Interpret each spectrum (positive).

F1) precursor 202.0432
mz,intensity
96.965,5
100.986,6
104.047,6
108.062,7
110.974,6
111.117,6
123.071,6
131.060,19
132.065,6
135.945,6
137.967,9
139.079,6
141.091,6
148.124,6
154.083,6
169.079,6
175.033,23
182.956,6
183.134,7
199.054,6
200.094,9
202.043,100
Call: Tentatively Thiabendazole, c1ccc2[nH]c(-c3cscn3)nc2c1 (C10H7N3S, [M+H]+). It comes off at 1.9 min.

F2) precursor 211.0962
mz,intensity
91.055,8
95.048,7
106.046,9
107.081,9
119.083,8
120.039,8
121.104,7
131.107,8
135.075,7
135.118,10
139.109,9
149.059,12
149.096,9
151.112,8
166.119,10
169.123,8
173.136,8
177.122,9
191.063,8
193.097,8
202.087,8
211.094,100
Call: Ion formula probably C11H15O4+. It comes off at 3.0 min.

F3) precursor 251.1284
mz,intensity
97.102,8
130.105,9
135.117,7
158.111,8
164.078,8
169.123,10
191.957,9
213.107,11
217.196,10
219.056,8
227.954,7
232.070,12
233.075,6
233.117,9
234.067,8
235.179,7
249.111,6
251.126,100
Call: Ion formula probably C14H19O4+. May be an in-source fragment. It comes off at 2.2 min.

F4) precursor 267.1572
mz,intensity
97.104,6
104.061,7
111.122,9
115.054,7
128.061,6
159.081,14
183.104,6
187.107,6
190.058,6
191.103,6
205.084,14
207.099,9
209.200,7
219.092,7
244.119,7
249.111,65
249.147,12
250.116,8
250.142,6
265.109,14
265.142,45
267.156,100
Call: Ion formula probably C15H23O4+. A better scan would help confirm this. It comes off at 2.6 min.

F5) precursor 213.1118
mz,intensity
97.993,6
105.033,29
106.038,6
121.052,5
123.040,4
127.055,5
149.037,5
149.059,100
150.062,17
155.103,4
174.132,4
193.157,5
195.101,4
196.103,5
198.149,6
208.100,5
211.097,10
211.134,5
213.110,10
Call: Ion formula probably C11H17O4+. Estimated probability 0.80. It comes off at 3.2 min.
Annotated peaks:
  105.033: C7H5O+
  127.055: C10H7+ (CH10O4 lost)
  149.059: C9H9O2+ (C2H8O2 lost)
  195.101: C11H15O3+ (H2O lost)
  213.110: C11H17O4+ precursor
Chance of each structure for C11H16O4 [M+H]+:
  4-(2-hydroxy-1-methoxypropyl)-2-methoxyphenol, COc1cc(C(OC)C(C)O)ccc1O 0.16
  1-(2,2-dimethoxyethoxy)-4-methoxybenzene, COc1ccc(OCC(OC)OC)cc1 0.10
  not listed 0.74

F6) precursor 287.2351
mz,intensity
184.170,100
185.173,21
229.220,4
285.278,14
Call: Ion formula probably C15H31N2O3+. A better scan would help confirm this. Estimated probability 0.80. It comes off at 3.1 min.
Annotated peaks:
  184.170: C11H22NO+
Chance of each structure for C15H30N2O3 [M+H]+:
  carboxymethyl-dimethyl-[3-(octanoylamino)propyl]azanium, CCCCCCCC(=O)NCCC[N+](C)(C)CC(=O)[O-] 0.33
  not listed 0.67

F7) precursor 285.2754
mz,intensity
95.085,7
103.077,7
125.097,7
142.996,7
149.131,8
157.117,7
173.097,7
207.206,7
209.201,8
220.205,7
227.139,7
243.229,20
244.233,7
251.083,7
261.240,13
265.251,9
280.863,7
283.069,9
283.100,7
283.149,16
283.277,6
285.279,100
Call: The ion is C18H37O2+. A better scan would help confirm this. It comes off at 1.9 min.

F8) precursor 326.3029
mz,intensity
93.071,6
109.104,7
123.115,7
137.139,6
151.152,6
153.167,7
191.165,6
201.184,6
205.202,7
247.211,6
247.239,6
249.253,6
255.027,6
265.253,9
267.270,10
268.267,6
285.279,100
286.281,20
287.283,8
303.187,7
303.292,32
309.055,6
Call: Ion formula probably C20H40NO2+. A better scan would help confirm this. Estimated probability 0.80. It comes off at 1.2 min.
Annotated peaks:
  123.115: C9H15+
  201.184: C12H25O2+
  247.239: C18H31+ (C2H9NO2 lost)
  265.253: C18H33O+ (C2H7NO lost)
  285.279: C18H37O2+ (C2H3N lost)
Chance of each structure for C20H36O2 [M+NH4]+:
  Sclareol, C=CC(C)(O)CCC1C(C)(O)CCC2C(C)(C)CCCC21C 0.19
  not listed 0.81

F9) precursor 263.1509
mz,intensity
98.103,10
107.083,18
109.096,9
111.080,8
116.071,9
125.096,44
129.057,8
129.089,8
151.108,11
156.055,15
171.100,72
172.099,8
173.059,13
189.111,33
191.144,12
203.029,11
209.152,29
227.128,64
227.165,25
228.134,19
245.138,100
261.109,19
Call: A weak lead: MG 9:1;O2, C12H22O6, [M+H]+. Estimated probability 0.56. It comes off at 2.9 min.
Annotated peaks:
  111.080: C7H11O+
  125.096: C8H13O+
  129.089: C7H13O2+
  171.100: C9H15O3+ (C3H8O3 lost)
  189.111: C9H17O4+ (C3H6O2 lost)
  227.128: C12H19O4+ (2 H2O lost)
  245.138: C12H21O5+ (H2O lost)

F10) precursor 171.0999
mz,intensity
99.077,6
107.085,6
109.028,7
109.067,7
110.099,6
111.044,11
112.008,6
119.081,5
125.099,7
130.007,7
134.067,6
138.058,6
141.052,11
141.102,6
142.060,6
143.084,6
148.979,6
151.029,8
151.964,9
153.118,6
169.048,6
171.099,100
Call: Ion formula probably C9H15O3+. A better scan would help confirm this. It comes off at 2.0 min.

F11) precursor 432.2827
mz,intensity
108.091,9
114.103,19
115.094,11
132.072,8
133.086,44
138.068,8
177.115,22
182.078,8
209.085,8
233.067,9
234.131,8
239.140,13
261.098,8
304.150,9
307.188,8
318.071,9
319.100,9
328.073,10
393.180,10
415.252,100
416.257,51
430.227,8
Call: The ion is C18H42NO10+. Class: Organooxygen compounds. A better scan would help confirm this. Estimated probability 0.91. It comes off at 2.5 min.
Annotated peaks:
  133.086: C6H13O3+
  234.131: C10H20NO5+
  415.252: C18H39O10+ (NH3 lost)

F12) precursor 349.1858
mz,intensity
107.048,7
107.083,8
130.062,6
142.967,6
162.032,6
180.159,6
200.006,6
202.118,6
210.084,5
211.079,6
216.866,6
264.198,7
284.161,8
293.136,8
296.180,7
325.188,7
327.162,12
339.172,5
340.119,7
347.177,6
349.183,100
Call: Ion formula probably C14H30NaO8+. Another ion of the same compound would help confirm this. It comes off at 2.3 min.

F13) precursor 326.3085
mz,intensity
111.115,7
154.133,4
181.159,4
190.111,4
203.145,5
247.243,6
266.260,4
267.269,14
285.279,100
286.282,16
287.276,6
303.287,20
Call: Ion formula probably C20H40NO2+. Estimated probability 0.69. It comes off at 1.1 min.
Annotated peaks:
  111.115: C8H15+
  181.159: C12H21O+
  247.243: C18H31+ (C2H9NO2 lost)
  267.269: C18H35O+ (C2H5NO lost)
  285.279: C18H37O2+ (C2H3N lost)

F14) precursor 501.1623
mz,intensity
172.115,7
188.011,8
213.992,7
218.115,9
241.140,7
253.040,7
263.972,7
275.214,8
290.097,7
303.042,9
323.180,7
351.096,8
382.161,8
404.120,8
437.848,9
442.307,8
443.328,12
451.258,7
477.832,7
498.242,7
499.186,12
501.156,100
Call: Ion formula probably C20H30NaO13+. Another ion of the same compound would help confirm this. It comes off at 2.2 min.

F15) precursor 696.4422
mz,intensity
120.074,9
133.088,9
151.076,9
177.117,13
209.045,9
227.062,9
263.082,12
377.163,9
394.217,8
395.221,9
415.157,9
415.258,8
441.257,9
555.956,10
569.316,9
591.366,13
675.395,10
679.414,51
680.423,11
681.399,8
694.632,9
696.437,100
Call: Ion formula probably C30H66NO16+. A better scan would help confirm this. It comes off at 3.0 min.

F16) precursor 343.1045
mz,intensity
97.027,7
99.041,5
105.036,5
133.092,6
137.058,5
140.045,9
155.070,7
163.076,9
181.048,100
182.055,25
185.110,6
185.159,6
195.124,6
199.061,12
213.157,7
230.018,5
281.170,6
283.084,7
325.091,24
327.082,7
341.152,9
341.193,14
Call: Ion formula probably C15H19O9+. May be an in-source fragment. Estimated probability 0.53. It comes off at 2.8 min.
Annotated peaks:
  97.027: C5H5O2+
  137.058: C8H9O2+
  155.070: C8H11O3+
  163.076: C10H11O2+
  181.048: C9H9O4+
  199.061: C9H11O5+
  325.091: C15H17O8+ (H2O lost)

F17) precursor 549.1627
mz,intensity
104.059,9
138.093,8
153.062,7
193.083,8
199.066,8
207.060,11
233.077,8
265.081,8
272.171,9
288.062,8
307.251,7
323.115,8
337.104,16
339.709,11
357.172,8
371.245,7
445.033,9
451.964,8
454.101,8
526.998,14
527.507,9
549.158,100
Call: Ion formula probably C24H30NaO13+. Another ion of the same compound would help confirm this. It comes off at 3.2 min.

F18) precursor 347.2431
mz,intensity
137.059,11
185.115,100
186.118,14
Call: Ion formula probably C16H36NaO6+. A better scan would help confirm this. Estimated probability 0.81. It comes off at 2.9 min.

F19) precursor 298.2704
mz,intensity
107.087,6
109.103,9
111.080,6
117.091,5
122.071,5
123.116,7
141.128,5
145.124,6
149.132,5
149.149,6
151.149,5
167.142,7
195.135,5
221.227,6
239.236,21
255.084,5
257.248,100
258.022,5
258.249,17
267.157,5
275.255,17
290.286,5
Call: Ion formula probably C18H36NO2+. A better scan would help confirm this. Estimated probability 0.78. It comes off at 1.3 min.
Annotated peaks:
  107.087: C8H11+
  111.080: C7H11O+
  117.091: C6H13O2+
  123.116: C9H15+
  141.128: C9H17O+
  149.132: C11H17+
  151.149: C11H19+
  167.142: C11H19O+
  221.227: C16H29+ (C2H7NO2 lost)
  239.236: C16H31O+ (C2H5NO lost)
  257.248: C16H33O2+ (C2H3N lost)

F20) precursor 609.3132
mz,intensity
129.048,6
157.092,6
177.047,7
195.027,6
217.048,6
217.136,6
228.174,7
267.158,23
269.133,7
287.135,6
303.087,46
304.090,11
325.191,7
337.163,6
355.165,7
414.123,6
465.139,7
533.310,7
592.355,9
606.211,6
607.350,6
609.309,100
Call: Ion formula probably C26H50NaO14+. Another ion of the same compound would help confirm this. Estimated probability 0.55. It comes off at 2.8 min.
Annotated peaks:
  267.158: C15H23O4+
  287.135: C10H23O9+
  533.310: C23H49O13+ (C3HNaO lost)
  609.309: C26H50NaO14+ precursor

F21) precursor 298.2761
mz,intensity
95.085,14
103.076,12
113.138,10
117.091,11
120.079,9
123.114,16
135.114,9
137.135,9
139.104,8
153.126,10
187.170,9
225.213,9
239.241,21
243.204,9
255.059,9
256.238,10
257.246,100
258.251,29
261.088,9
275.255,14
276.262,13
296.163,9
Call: Ion formula probably C18H36NO2+. Estimated probability 0.68. It comes off at 0.9 min.
Annotated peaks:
  95.085: C7H11+
  103.076: C5H11O2+
  117.091: C6H13O2+
  120.079: C8H10N+
  123.114: C9H15+
  135.114: C10H15+
  153.126: C10H17O+
  187.170: C11H23O2+
  257.246: C16H33O2+ (C2H3N lost)

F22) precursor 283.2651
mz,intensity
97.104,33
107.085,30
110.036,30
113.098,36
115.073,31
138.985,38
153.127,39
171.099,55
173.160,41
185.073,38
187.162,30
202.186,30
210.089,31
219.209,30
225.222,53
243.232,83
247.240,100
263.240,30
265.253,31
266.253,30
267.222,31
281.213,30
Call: Ion formula probably C18H35O2+. It comes off at 2.0 min.

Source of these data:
Source: Homo sapiens
Mass spectrometer: maXis
Sample metadata: material: skin swab
Dataset: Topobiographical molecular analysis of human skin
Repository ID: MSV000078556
